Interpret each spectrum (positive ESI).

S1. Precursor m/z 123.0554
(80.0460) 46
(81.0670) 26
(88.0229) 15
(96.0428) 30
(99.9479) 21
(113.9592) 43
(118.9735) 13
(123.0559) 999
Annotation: Best ion formula, uncertain: C6H7N2O+. It comes off at 10.2 min.

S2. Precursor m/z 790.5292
(83.0810) 39
(93.0693) 74 "C7H9+"
(117.0705) 46 "C9H9+"
(119.0864) 36
(184.0734) 999 "C5H15NO4P+"
(605.4768) 49 "C37H65O6+"
(605.5526) 80 "C39H73O4+"
(606.5482) 37
(624.5012) 54
(649.5170) 162 "C36H74O7P+"
(650.5266) 107 "C39H73NO4P+"
(651.5286) 41
(786.4838) 41
(788.5216) 51
(788.5641) 51
(788.6125) 65
(788.7017) 37
(790.5276) 806 "C41H77NO11P+ precursor"
Annotation: Best ion formula, uncertain: C41H77NO11P+. A better scan would help confirm this. It comes off at 10.3 min.

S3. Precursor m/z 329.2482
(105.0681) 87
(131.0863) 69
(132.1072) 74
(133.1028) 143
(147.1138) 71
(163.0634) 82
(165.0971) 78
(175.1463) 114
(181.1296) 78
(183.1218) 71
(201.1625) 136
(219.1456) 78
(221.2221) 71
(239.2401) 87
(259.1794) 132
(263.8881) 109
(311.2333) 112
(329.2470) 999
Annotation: Best ion formula, uncertain: C22H33O2+. It comes off at 10.3 min.

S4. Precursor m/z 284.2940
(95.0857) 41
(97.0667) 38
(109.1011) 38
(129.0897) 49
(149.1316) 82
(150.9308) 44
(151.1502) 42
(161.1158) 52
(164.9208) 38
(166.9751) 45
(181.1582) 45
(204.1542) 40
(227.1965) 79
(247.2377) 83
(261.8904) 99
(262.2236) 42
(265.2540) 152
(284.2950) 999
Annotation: Best ion formula, uncertain: C18H38NO+. It comes off at 11.0 min.

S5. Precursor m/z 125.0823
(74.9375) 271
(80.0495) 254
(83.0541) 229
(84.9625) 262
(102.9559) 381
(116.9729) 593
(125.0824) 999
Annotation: Best ion formula, uncertain: C5H9N4+. A better scan would help confirm this. It comes off at 11.1 min.

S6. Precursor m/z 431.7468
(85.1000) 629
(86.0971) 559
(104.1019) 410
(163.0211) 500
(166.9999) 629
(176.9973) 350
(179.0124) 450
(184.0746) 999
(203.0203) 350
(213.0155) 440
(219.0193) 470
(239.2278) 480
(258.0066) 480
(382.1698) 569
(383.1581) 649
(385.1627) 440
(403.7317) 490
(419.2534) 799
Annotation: Not annotated. It comes off at 11.1 min.

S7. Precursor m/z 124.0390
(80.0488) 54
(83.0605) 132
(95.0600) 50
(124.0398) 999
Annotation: Best ion formula, uncertain: C6H6NO2+. It comes off at 11.4 min.

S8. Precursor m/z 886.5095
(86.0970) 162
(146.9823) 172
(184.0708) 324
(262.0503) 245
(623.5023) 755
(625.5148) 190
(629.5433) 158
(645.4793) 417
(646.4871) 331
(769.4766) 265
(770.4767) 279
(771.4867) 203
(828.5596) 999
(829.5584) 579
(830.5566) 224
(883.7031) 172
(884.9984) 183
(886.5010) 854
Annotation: No confident match or formula. It comes off at 11.4 min.

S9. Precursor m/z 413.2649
(79.0539) 31 "C6H7+"
(85.1007) 27 "C6H13+"
(109.1015) 311 "C8H13+"
(123.0434) 29 "C7H7O2+"
(124.9999) 29
(127.1113) 90 "C8H15O+"
(128.1081) 28
(212.0725) 32
(267.2734) 35
(280.0966) 41
(301.1414) 27 "C16H22NaO4+"
(308.6964) 30
(343.1940) 44
(344.1916) 36
(361.2086) 27
(393.3614) 29
(410.7680) 28
(413.2644) 999 "C24H38NaO4+ precursor"
Annotation: Best ion formula, uncertain: C24H38NaO4+. Class: Benzene and substituted derivatives. A better scan would help confirm this. It comes off at 12.0 min.
Possible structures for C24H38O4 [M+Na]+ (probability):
- Diisooctyl phthalate, CC(C)CCCCCOC(=O)c1ccccc1C(=O)OCCCCCC(C)C: 0.11
- Dioctyl Phthalate, CCCCCCCCOC(=O)c1ccccc1C(=O)OCCCCCCCC: 0.09
- CCCCCCC(C)OC(=O)c1ccccc1C(=O)OC(C)CCCCCC: 0.03
- something else: 0.77

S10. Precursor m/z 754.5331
(86.0964) 72 "C5H12N+"
(97.0994) 61
(119.0836) 65
(146.9815) 104
(184.0731) 329 "C5H15NO4P+"
(185.0769) 84
(195.0107) 55
(327.2911) 46
(362.2630) 47
(387.2973) 54
(549.5015) 43
(572.4777) 54
(613.5190) 357 "C40H69O4+"
(614.5338) 96
(751.4792) 78
(751.5757) 66
(752.5462) 120
(754.5422) 999 "C42H77NO8P+ precursor"
Annotation: Best ion formula, uncertain: C42H77NO8P+. It comes off at 12.2 min.

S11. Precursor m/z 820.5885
(125.0024) 36
(129.0758) 30
(156.1403) 18
(184.0732) 999 "C5H15NO4P+"
(185.0781) 69
(544.3989) 18
(651.5441) 19
(653.5292) 26
(675.5411) 26
(695.4901) 19
(758.5298) 19
(816.3935) 21
(816.5558) 48
(817.6852) 21
(817.7251) 19
(818.5422) 27
(818.6695) 25
(820.5827) 222 "C47H83NO8P+ precursor"
Annotation: The ion is C47H83NO8P+. Class: Glycerophospholipids. A better scan would help confirm this. It comes off at 12.5 min.

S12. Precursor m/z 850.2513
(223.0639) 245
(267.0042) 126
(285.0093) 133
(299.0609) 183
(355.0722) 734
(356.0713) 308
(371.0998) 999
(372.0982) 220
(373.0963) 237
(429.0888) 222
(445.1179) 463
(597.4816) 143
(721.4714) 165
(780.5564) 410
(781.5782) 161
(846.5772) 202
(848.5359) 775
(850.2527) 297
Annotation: Likely siloxane background ion. A better scan would help confirm this. It comes off at 12.9 min.

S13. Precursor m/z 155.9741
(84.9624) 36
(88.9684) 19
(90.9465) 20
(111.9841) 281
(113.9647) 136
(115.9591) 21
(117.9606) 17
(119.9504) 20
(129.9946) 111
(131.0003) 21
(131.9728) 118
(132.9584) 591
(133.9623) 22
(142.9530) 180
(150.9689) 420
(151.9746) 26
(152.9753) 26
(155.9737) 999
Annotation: Likely inorganic or metal-containing ion. It comes off at 13.7 min.

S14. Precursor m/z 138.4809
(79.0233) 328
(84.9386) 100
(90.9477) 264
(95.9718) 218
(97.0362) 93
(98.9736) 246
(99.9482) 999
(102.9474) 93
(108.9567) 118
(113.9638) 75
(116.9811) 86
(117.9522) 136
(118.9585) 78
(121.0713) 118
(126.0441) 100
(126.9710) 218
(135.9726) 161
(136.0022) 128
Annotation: Likely inorganic or metal-containing ion. A better scan would help confirm this. It comes off at 13.8 min.

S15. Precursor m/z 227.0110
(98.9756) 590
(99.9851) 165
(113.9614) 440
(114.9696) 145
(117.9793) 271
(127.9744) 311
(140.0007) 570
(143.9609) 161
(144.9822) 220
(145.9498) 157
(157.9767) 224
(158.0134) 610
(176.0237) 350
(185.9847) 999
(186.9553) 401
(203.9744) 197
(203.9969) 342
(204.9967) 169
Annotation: Ranked ion formulas (unconfirmed): C8H7N2O4S+ (score 0.27, explains 49%). It comes off at 14.0 min.

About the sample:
Mass spectrometer: maXis
Run type: pooled QC
Data set: CalTech murine model autism study
MassIVE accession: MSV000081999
